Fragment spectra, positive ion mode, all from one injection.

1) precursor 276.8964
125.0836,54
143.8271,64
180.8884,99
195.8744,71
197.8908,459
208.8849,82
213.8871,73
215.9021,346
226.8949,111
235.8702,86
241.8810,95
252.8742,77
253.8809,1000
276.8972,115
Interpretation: Reads as inorganic or metal-containing ion. Estimated probability 0.80. Retention 513 s.

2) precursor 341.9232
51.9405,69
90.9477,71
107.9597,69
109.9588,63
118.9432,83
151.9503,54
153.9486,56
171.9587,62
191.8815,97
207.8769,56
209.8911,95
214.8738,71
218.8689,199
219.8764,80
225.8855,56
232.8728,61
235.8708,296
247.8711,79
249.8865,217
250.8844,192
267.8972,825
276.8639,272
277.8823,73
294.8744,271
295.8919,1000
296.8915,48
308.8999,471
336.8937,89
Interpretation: Reads as inorganic or metal-containing ion. Estimated probability 0.80. Retention 359 s.

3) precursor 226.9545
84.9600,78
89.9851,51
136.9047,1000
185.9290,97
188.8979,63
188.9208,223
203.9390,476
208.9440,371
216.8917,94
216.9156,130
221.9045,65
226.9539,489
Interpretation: Reads as inorganic or metal-containing ion. Estimated probability 0.80. Retention 426 s.

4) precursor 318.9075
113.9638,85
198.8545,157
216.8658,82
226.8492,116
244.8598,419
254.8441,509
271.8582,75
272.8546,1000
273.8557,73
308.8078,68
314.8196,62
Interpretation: Reads as inorganic or metal-containing ion. Estimated probability 0.80. Retention 361 s.

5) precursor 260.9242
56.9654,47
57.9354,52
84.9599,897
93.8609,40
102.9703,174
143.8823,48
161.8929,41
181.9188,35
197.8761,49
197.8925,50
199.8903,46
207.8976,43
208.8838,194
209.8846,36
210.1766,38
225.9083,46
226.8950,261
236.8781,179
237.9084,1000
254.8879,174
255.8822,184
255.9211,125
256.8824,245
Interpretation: Reads as inorganic or metal-containing ion. Estimated probability 0.80. Retention 374 s.

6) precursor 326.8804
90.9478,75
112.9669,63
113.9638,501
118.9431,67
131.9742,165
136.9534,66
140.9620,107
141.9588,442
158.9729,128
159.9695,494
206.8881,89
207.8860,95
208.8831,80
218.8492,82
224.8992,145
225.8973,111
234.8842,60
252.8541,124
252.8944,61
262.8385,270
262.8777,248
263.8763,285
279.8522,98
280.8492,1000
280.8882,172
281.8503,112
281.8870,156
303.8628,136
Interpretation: Reads as inorganic or metal-containing ion. Estimated probability 0.80. Retention 359 s.

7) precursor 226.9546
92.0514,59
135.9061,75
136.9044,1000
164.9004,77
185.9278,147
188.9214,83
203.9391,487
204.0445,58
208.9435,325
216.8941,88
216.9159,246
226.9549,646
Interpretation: Reads as inorganic or metal-containing ion. Estimated probability 0.80. Retention 457 s.

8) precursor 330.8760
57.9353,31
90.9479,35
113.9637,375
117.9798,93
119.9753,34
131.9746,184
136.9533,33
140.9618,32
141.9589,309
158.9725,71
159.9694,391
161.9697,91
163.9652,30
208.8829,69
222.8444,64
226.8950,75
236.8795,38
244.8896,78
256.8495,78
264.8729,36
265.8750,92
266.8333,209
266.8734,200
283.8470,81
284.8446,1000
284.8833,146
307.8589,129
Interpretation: Reads as inorganic or metal-containing ion. Estimated probability 0.80. Retention 359 s.

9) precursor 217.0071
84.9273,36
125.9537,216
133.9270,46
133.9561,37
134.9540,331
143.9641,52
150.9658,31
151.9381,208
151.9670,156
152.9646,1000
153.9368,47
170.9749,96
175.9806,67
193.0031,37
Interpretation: Reads as inorganic or metal-containing ion. Estimated probability 0.80. Retention 360 s.

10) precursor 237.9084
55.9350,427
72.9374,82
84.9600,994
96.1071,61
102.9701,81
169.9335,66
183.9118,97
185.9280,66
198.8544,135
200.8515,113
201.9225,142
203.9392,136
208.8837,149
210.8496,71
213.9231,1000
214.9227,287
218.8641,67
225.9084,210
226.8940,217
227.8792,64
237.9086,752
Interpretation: Reads as inorganic or metal-containing ion. Estimated probability 0.80. Retention 386 s.

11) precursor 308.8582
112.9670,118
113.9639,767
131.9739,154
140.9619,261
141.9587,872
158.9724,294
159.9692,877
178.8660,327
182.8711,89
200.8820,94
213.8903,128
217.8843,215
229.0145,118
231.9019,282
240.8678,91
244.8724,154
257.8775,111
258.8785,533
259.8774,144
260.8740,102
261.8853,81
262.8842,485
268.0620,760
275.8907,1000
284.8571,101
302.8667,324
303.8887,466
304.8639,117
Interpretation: Reads as inorganic or metal-containing ion. Estimated probability 0.65. Retention 359 s.

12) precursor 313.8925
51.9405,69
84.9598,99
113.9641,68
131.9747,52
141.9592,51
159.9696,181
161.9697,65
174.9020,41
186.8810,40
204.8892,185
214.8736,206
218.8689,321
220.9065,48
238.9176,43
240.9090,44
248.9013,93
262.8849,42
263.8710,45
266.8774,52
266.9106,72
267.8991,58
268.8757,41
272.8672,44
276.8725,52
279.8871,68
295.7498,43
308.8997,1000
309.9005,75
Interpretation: Reads as inorganic or metal-containing ion. Estimated probability 0.65. Retention 359 s.

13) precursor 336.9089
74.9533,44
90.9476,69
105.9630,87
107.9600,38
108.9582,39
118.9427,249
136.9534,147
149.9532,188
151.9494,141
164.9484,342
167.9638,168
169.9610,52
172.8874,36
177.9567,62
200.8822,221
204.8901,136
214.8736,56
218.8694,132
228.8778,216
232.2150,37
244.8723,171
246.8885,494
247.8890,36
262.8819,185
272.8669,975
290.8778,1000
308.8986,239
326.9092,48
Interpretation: Reads as inorganic or metal-containing ion. Estimated probability 0.80. Retention 362 s.

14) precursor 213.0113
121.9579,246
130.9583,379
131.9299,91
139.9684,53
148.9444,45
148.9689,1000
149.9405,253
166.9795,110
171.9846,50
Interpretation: Reads as inorganic or metal-containing ion. Estimated probability 0.80. Retention 360 s.

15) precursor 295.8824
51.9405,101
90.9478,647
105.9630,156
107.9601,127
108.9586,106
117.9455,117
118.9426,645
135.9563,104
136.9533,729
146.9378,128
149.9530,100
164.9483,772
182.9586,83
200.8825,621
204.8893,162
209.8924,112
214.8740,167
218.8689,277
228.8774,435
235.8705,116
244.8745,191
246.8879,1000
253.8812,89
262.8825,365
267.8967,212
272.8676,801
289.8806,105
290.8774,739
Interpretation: Reads as inorganic or metal-containing ion. Estimated probability 0.80. Retention 360 s.

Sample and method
Acquired on: Q Exactive
Run type: blank
Method: C18 RP-UHPLC Q Exactive positive
Data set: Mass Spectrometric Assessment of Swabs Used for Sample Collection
Keywords: Swab, metabolomics, GNPS, feces
